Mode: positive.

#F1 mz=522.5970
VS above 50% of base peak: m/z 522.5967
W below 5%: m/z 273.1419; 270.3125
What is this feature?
Ion formula C36H76N+; adduct and structure open. This scan alone may not settle the call. Retention 10.0 min.

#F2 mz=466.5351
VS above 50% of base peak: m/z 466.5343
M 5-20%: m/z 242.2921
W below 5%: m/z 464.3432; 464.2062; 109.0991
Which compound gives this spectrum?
Ion formula probably C32H68N+. Retention 10.4 min.

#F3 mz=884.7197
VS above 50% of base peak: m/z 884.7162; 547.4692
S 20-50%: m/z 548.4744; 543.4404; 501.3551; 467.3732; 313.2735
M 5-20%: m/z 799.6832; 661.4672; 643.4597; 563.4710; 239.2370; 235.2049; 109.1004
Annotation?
Small ions: 109.1004 C8H13+. Retention 10.7 min.

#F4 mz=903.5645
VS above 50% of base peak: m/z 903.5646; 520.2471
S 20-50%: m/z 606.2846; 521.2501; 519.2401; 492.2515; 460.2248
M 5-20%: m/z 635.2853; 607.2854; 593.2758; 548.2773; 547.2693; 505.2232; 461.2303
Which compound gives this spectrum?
Ion formula probably C55H75N4O7+. This scan alone may not settle the call. Confidence 0.70. Retention 10.8 min.
Annotated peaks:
m/z 593.2758 C35H37N4O5+
m/z 606.2846 C38H40NO6+
m/z 635.2853 C37H39N4O6+
m/z 903.5646 precursor

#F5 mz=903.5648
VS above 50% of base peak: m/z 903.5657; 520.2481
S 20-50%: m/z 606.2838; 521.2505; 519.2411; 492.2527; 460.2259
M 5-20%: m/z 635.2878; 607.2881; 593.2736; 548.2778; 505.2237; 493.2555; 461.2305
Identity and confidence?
Ion formula probably C55H75N4O7+. Likely class: Tetrapyrroles and derivatives. This scan alone may not settle the call. Confidence 0.76. Retention 10.8 min.
Annotated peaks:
m/z 492.2527 C33H34NO3+
m/z 519.2411 C32H31N4O3+
m/z 520.2481 C34H34NO4+
m/z 593.2736 C35H37N4O5+
m/z 606.2838 C38H40NO6+
m/z 635.2878 C37H39N4O6+
m/z 903.5657 precursor

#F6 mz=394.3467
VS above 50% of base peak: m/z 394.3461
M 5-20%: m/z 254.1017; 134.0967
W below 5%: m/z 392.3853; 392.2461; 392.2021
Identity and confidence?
[M+H]+ of C28H43N; a weak lead is DODPA, CC(C)(C)CC(C)(C)c1ccc(Nc2ccc(C(C)(C)CC(C)(C)C)cc2)cc1 or something close to it. Retention 11.0 min.

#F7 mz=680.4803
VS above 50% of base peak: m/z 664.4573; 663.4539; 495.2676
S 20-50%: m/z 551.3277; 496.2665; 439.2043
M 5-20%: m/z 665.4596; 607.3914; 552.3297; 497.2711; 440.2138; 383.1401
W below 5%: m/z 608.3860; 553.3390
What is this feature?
[M+NH4]+ of C42H63O4P, probably Tris(2,4-di-tert-butylphenyl)phosphate, CC(C)(C)c1ccc(OP(=O)(Oc2ccc(C(C)(C)C)cc2C(C)(C)C)Oc2ccc(C(C)(C)C)cc2C(C)(C)C)c(C(C)(C)C)c1. Likely class: Organic phosphoric acids and derivatives. Confidence 0.78. Retention 11.2 min.
Chance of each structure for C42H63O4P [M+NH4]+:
Tris(2,4-di-tert-butylphenyl)phosphate, CC(C)(C)c1ccc(OP(=O)(Oc2ccc(C(C)(C)C)cc2C(C)(C)C)Oc2ccc(C(C)(C)C)cc2C(C)(C)C)c(C(C)(C)C)c1 78%
other 22%
Annotated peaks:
m/z 383.1401 C22H24O4P+
m/z 439.2043 C26H32O4P+
m/z 440.2138 C26H33O4P+•
m/z 495.2676 C30H40O4P+
m/z 551.3277 C34H48O4P+
m/z 607.3914 C38H56O4P+
m/z 608.3860 C37H55NO4P+
m/z 663.4539 C42H64O4P+
m/z 664.4573 C42H65O4P+•

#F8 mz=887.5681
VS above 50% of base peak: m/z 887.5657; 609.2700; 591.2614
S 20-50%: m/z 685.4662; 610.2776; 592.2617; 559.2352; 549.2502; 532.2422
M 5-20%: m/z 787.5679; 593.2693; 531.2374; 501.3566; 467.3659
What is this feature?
Ion formula probably C55H75N4O6+. Likely class: Tetrapyrroles and derivatives. Confidence 0.83. Retention 11.3 min.
Chance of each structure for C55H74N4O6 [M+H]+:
Bacteriochlorophyll B, CC=C1c2cc3[nH]c4c(c3C)C(=O)C(C(=O)OC)c4c3nc(cc4[nH]c(cc(n2)C1C)c(C(C)=O)c4C)C(C)C3CCC(=O)OCC=C(C)CCCC(C)CCCC(C)CCCC(C)C 21%
C=Cc1c(=CO)c2cc3nc(c4c5nc(cc6[nH]c(cc1[nH]2)c(C)c6CC)=C(C)C5=C(O)C4C(=O)OC)C(CCC(=O)OCC=C(C)CCCC(C)CCCC(C)CCCC(C)C)C3C 5%
CCC1=C(C)c2cc3[nH]c(cc4nc(c5c6[nH]c(cc1n2)c(C)c6C(=O)C5C(=O)OC)C(CCC(=O)OCC=C(C)CCCC(C)CCCC(C)CCCC(C)C)C4C)c(C)c3C(C)=O 3%
other 71%
Annotated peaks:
m/z 531.2374 C33H31N4O3+
m/z 532.2422 C30H34N3O6+
m/z 549.2502 C33H33N4O4+
m/z 559.2352 C34H31N4O4+
m/z 591.2614 C35H35N4O5+
m/z 609.2700 C35H37N4O6+
m/z 610.2776 C35H38N4O6+•
m/z 685.4662 C42H61N4O4+
m/z 887.5657 precursor

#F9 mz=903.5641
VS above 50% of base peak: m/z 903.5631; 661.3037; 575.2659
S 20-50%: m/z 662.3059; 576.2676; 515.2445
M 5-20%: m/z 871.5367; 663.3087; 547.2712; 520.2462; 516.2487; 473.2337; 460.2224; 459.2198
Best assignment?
[M+H]+ of C55H74N4O7; a weak lead is C=Cc1c(C)c2cc3nc(c4c5nc(cc6[nH]c(cc1[nH]2)c(C)c6CC)C(C)=C5C(=O)OC4(O)C(=O)OC)C(CCC(=O)OCC=C(C)CCCC(C)CCCC(C)CCCC(C)C)C3C or something close to it. This scan alone may not settle the call. Confidence 0.57. Retention 11.5 min.
Chance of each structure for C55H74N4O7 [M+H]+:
C=Cc1c(C)c2cc3nc(c4c5nc(cc6[nH]c(cc1[nH]2)c(C)c6CC)C(C)=C5C(=O)OC4(O)C(=O)OC)C(CCC(=O)OCC=C(C)CCCC(C)CCCC(C)CCCC(C)C)C3C 57%
other 43%
Annotated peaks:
m/z 459.2198 C30H27N4O+
m/z 460.2224 C27H30N3O4+
m/z 575.2659 C35H35N4O4+
m/z 661.3037 C39H41N4O6+
m/z 871.5367 C54H71N4O6+
m/z 903.5631 precursor

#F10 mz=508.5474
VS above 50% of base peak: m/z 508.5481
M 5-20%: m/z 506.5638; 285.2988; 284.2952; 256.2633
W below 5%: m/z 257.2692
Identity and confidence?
Ion formula probably C34H70NO+. Confidence 0.84. Retention 11.7 min.
Chance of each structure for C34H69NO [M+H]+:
N-hexadecyloctadecanamide, CCCCCCCCCCCCCCCCCC(=O)NCCCCCCCCCCCCCCCC 37%
N-octadecylhexadecanamide, CCCCCCCCCCCCCCCCCCNC(=O)CCCCCCCCCCCCCCC 19%
3-ethyl-N-hexadecylhexadecanamide, CCCCCCCCCCCCCCCCNC(=O)CC(CC)CCCCCCCCCCCCC 5%
other 39%
Annotated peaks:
m/z 256.2633 C16H34NO+
m/z 284.2952 C18H38NO+
m/z 508.5481 precursor

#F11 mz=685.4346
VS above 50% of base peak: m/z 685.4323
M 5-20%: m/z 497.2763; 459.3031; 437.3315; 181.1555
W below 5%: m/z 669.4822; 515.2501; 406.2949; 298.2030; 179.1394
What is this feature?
[M+Na]+ of C42H63O4P; best candidate, uncertain: Tris(2,4-di-tert-butylphenyl)phosphate, CC(C)(C)c1ccc(OP(=O)(Oc2ccc(C(C)(C)C)cc2C(C)(C)C)Oc2ccc(C(C)(C)C)cc2C(C)(C)C)c(C(C)(C)C)c1. Another ion of the same compound would help confirm this. Confidence 0.61. Retention 11.7 min.
Annotated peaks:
m/z 179.1394 C10H20NaO+
m/z 181.1555 C10H22NaO+
m/z 497.2763 C28H43NaO4P+
m/z 685.4323 precursor

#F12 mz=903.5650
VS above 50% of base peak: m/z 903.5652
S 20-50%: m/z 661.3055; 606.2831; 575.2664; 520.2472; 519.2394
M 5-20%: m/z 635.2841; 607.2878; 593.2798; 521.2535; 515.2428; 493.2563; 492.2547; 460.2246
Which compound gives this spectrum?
[M+H]+ of C55H74N4O7; a weak lead is C=Cc1c(C)c2cc3nc(c4c5nc(cc6[nH]c(cc1[nH]2)c(C)c6CC)C(C)=C5C(=O)OC4(O)C(=O)OC)C(CCC(=O)OCC=C(C)CCCC(C)CCCC(C)CCCC(C)C)C3C or something close to it. This scan alone may not settle the call. Confidence 0.57. Retention 12.0 min.
Chance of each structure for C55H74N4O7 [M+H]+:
C=Cc1c(C)c2cc3nc(c4c5nc(cc6[nH]c(cc1[nH]2)c(C)c6CC)C(C)=C5C(=O)OC4(O)C(=O)OC)C(CCC(=O)OCC=C(C)CCCC(C)CCCC(C)CCCC(C)C)C3C 57%
other 43%
Annotated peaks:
m/z 492.2547 C33H34NO3+
m/z 575.2664 C35H35N4O4+
m/z 593.2798 C37H39NO6+•
m/z 606.2831 C38H40NO6+
m/z 635.2841 C37H39N4O6+
m/z 661.3055 C39H41N4O6+
m/z 903.5652 precursor

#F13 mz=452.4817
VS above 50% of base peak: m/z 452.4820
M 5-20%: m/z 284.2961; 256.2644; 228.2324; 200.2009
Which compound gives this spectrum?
Likely formula C30H61NO ([M+H]+, ion C30H62NO+). This scan alone may not settle the call. Confidence 0.77. Retention 12.3 min.
Chance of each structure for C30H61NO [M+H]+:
N-octadecyldodecanamide, CCCCCCCCCCCCCCCCCCNC(=O)CCCCCCCCCCC 24%
N-hexadecyltetradecanamide, CCCCCCCCCCCCCCCCNC(=O)CCCCCCCCCCCCC 15%
N-tetradecylhexadecanamide, CCCCCCCCCCCCCCCC(=O)NCCCCCCCCCCCCCC 3%
other 58%
Annotated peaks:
m/z 200.2009 C12H26NO+
m/z 228.2324 C14H30NO+
m/z 256.2644 C16H34NO+
m/z 284.2961 C18H38NO+
m/z 452.4820 precursor

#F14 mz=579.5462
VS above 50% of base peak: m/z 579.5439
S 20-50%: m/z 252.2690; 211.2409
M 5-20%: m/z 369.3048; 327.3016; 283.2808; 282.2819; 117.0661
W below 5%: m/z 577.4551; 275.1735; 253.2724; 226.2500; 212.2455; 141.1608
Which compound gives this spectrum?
Candidate ion formulas, none certain: C36H71N2O3+ (50% of fragment height). Retention 12.4 min.

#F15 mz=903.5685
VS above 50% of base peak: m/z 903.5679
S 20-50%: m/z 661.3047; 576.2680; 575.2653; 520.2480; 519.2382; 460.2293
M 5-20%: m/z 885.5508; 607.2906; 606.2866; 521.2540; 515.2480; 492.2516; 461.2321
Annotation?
[M+H]+ of C55H74N4O7; a weak lead is C=Cc1c(C)c2cc3nc(c4c5nc(cc6[nH]c(cc1[nH]2)c(C)c6CC)C(C)=C5C(=O)OC4(O)C(=O)OC)C(CCC(=O)OCC=C(C)CCCC(C)CCCC(C)CCCC(C)C)C3C or something close to it. This scan alone may not settle the call. Confidence 0.55. Retention 12.5 min.
Chance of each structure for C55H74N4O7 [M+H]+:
C=Cc1c(C)c2cc3nc(c4c5nc(cc6[nH]c(cc1[nH]2)c(C)c6CC)C(C)=C5C(=O)OC4(O)C(=O)OC)C(CCC(=O)OCC=C(C)CCCC(C)CCCC(C)CCCC(C)C)C3C 55%
other 45%
Annotated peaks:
m/z 460.2293 C32H30NO2+
m/z 515.2480 C26H35N4O7+
m/z 520.2480 C34H34NO4+
m/z 575.2653 C35H35N4O4+
m/z 606.2866 C38H40NO6+
m/z 607.2906 C36H39N4O5+
m/z 661.3047 C39H41N4O6+
m/z 885.5508 C55H73N4O6+
m/z 903.5679 precursor

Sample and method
Sample origin: Cyanobacteria
Acquired on: maXis
Title: Cyanobacteria Plate 32 33 34
Repository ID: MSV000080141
